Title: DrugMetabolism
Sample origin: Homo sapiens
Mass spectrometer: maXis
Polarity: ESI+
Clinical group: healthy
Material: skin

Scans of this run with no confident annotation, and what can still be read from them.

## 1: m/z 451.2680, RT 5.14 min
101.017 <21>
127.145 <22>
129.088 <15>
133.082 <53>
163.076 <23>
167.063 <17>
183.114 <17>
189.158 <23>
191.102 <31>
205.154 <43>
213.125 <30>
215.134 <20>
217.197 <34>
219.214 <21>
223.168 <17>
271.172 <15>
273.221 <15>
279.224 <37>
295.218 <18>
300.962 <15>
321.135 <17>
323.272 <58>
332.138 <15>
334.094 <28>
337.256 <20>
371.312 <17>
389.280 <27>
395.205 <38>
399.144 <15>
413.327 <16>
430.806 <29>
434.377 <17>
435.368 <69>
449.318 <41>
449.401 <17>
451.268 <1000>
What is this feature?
Tentative composition C23H40NaO7+. Another ion of the same compound would help confirm this.

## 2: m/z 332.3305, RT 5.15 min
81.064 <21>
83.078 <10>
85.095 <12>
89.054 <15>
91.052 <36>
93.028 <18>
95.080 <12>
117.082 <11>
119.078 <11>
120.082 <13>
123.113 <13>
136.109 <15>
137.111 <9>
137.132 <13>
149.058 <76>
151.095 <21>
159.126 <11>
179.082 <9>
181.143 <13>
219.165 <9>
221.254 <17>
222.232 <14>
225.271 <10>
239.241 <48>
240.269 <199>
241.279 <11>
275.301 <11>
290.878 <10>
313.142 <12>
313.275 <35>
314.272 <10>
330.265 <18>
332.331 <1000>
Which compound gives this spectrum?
Tentatively Benzyl-dimethyl-tetradecylammonium, CCCCCCCCCCCCCC[N+](C)(C)Cc1ccccc1 or a related isomer (C23H42N, [M]+). (p = 0.58).
Assigned peaks: 91.052 C7H7+ | 137.132 C10H17+ | 240.269 C16H34N+ | 332.331 precursor
Possible structures (probability): Benzyl-dimethyl-tetradecylammonium, CCCCCCCCCCCCCC[N+](C)(C)Cc1ccccc1 as [M]+: 0.58 | N-benzylhexadecan-1-amine, CCCCCCCCCCCCCCCCNCc1ccccc1 as [M+H]+: 0.08 | Piptamine(antibiotic), CCCCCCCCCCCCCCCN(C)Cc1ccccc1 as [M+H]+: 0.06 | none of these: 0.28

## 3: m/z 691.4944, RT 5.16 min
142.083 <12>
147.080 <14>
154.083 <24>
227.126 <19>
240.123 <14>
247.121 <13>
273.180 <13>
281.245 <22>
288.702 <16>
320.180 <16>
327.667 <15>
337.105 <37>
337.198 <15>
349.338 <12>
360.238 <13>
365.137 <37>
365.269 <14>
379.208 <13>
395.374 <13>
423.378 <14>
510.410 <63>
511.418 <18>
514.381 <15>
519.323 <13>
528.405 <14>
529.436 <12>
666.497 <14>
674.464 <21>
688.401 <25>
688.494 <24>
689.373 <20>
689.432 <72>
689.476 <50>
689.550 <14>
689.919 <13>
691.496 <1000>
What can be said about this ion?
Losses from the precursor: NH3 to 674.464, C6H10O5 to 529.436.

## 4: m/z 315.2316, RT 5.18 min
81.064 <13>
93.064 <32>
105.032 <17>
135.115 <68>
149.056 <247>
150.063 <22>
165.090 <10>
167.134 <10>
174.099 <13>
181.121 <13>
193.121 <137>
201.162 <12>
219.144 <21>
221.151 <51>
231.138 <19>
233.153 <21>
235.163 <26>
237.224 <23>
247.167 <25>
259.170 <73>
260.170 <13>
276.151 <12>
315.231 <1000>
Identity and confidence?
Likely formula C21H30O2 ([M+H]+, ion C21H31O2+). (p = 0.83).
Assigned peaks: 105.032 C7H5O+ | 135.115 C10H15+ | 165.090 C10H13O2+ | 181.121 C11H17O2+ | 193.121 C12H17O2+ | 201.162 C15H21+ | 221.151 C14H21O2+ | 231.138 C15H19O2+ | 233.153 C15H21O2+ | 247.167 C16H23O2+ | 259.170 C17H23O2+ | 315.231 precursor
Possible structures for C21H30O2 [M+H]+ (probability): delta9-Tetrahydrocannabinol, CCCCCc1cc(O)c2c(c1)OC(C)(C)C1CCC(C)=CC21: 0.13 | Cannabidiol, C=C(C)C1CCC(C)=CC1c1c(O)cc(CCCCC)cc1O: 0.09 | Isotetrahydrocannabinol, C=C(C)C1CCC2(C)CC1c1c(O)cc(CCCCC)cc1O2: 0.07 | Cannabichromene, CCCCCc1cc(O)c2c(c1)OC(C)(CCC=C(C)C)C=C2: 0.03 | none of these: 0.68

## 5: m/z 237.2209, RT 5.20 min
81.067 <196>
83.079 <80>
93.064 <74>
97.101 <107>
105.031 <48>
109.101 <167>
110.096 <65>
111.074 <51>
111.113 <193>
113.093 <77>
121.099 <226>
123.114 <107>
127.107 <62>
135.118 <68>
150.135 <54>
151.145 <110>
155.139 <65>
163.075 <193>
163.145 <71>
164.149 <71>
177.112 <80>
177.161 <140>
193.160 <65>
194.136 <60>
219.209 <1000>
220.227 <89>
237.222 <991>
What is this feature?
Likely formula C16H28O ([M+H]+, ion C16H29O+). (p = 0.86).
Assigned peaks: 97.101 C7H13+ | 109.101 C8H13+ | 121.099 C9H13+ | 135.118 C10H15+ | 219.209 C16H27+ | 237.222 precursor

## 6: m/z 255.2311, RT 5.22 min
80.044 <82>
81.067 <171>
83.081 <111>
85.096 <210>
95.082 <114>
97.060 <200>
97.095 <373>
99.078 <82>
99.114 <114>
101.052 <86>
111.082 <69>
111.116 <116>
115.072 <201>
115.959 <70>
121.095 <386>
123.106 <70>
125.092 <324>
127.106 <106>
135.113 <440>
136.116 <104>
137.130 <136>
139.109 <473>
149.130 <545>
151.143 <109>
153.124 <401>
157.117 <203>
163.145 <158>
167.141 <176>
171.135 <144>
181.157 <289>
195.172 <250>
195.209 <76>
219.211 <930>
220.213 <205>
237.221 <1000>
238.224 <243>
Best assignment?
Composition C16H31O2+; not identified further. Much of the strong signal is not assigned to this ion.

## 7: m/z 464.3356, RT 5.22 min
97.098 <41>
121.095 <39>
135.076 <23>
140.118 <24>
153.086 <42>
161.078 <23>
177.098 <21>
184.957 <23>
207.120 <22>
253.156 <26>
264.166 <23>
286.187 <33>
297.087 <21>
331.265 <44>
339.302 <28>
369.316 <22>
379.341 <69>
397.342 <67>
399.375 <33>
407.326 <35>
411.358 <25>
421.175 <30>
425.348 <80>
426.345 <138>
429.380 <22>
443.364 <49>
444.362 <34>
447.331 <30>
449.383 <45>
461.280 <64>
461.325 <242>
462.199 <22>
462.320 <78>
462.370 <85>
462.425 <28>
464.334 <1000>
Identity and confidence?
Composition C25H47NNaO5+; not identified further. Another ion of the same compound would help confirm this.

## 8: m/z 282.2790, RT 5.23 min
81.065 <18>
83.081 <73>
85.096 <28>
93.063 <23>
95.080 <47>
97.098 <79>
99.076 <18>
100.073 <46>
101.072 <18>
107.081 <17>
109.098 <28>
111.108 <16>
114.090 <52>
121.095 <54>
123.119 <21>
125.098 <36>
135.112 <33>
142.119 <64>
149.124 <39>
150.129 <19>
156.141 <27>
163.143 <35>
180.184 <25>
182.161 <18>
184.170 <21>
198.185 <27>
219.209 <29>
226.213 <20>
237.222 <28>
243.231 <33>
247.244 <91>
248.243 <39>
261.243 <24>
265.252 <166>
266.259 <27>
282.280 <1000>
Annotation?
Likely the lipid FA 18:1 amide (C18H35NO, [M+H]+).

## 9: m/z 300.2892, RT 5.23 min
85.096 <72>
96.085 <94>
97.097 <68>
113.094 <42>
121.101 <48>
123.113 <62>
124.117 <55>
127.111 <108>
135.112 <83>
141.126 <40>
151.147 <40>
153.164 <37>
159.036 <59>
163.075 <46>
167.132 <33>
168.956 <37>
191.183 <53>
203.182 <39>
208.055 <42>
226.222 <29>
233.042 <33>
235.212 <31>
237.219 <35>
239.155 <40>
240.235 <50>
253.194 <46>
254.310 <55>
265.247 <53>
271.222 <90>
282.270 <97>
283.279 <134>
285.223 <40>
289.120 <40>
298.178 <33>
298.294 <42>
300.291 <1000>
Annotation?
Tentative composition C18H38NO2+.

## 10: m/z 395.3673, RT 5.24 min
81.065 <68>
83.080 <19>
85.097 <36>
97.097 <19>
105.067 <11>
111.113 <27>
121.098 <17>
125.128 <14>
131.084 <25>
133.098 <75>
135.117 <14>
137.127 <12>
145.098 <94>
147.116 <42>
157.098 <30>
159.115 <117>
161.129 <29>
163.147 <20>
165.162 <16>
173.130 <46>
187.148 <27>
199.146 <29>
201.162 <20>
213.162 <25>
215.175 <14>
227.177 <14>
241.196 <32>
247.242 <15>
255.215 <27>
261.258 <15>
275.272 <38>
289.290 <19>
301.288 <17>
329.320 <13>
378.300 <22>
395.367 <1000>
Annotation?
Tentative composition C29H47+. Class: Steroids and steroid derivatives. (p = 0.88).
Assigned peaks: 131.084 C10H11+ | 135.117 C10H15+ | 147.116 C11H15+ | 159.115 C12H15+ | 163.147 C12H19+ | 165.162 C12H21+ | 173.130 C13H17+ | 187.148 C14H19+ | 199.146 C15H19+ | 201.162 C15H21+ | 213.162 C16H21+ | 227.177 C17H23+ | 241.196 C18H25+ | 247.242 C18H31+ | 261.258 C19H33+ | 275.272 C20H35+ | 289.290 C21H37+ | 301.288 C22H37+ | 329.320 C24H41+ | 395.367 precursor
Possible structures (probability): Ikshusterol, CCC(CCC(C)C1CCC2C3C(O)C=C4CC(O)CCC4(C)C3CCC12C)C(C)C as [M+H-2H2O]+: 0.19 | Stigmast-4-ene-3,6-diol, CCC(CCC(C)C1CCC2C3CC(O)C4=CC(O)CCC4(C)C3CCC12C)C(C)C as [M+H-2H2O]+: 0.04 | CCC(CCC(C)C1CCC2C3C=CC4=CC=CCC4(C)C3CCC12C)C(C)C as [M+H]+: 0.04 | none of these: 0.73

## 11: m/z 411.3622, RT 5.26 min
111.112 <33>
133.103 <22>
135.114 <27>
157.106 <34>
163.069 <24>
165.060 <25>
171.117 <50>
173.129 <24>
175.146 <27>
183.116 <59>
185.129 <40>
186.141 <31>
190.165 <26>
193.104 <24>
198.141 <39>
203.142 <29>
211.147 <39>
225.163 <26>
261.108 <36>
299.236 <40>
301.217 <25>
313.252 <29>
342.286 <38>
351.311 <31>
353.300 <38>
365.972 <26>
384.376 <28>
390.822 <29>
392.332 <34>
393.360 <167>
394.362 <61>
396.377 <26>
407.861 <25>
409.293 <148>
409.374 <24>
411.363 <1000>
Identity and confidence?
Tentative composition C29H47O+. A better scan would help confirm this.

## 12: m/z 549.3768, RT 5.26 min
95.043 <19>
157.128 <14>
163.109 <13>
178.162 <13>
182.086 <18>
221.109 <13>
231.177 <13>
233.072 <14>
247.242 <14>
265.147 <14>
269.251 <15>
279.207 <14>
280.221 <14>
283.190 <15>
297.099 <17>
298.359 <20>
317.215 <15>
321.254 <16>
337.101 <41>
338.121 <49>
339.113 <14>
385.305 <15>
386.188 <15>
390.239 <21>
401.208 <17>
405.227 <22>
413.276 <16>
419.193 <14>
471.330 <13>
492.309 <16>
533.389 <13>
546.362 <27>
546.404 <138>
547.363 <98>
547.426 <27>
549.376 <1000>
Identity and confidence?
Tentative composition C32H53O7+. A better scan would help confirm this.

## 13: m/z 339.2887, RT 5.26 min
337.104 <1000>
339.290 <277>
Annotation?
Tentative composition C21H39O3+. Another ion of the same compound would help confirm this. Much of the strong signal is not assigned to this ion.

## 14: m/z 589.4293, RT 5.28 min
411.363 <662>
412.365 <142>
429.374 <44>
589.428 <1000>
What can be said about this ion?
Tentative composition C30H62NaO9+. Another ion of the same compound would help confirm this.

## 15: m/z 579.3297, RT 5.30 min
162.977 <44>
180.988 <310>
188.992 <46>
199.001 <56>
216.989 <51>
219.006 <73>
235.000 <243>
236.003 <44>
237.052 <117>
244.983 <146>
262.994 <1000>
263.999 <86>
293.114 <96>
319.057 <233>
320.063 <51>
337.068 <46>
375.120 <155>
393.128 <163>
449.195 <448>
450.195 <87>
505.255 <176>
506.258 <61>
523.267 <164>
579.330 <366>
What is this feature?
Tentative composition C28H52O10P+. (p = 0.67).
Assigned peaks: 162.977 C4H4O5P+ | 180.988 C4H6O6P+ | 188.992 C6H6O5P+ | 216.989 C7H6O6P+ | 244.983 C8H6O7P+ | 337.068 C12H18O9P+ | 393.128 C16H26O9P+ | 449.195 C20H34O9P+ | 505.255 C24H42O9P+ | 523.267 C24H44O10P+ | 579.330 precursor

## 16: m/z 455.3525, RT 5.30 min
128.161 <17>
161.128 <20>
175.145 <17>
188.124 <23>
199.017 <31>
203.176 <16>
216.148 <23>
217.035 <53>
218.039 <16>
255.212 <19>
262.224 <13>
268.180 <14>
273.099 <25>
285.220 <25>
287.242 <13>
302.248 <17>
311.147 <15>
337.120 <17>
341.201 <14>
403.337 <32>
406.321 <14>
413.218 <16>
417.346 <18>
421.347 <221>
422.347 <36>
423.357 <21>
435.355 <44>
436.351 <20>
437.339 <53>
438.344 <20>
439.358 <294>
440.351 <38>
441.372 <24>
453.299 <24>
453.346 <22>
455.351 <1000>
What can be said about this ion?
Tentative composition C30H47O3+.
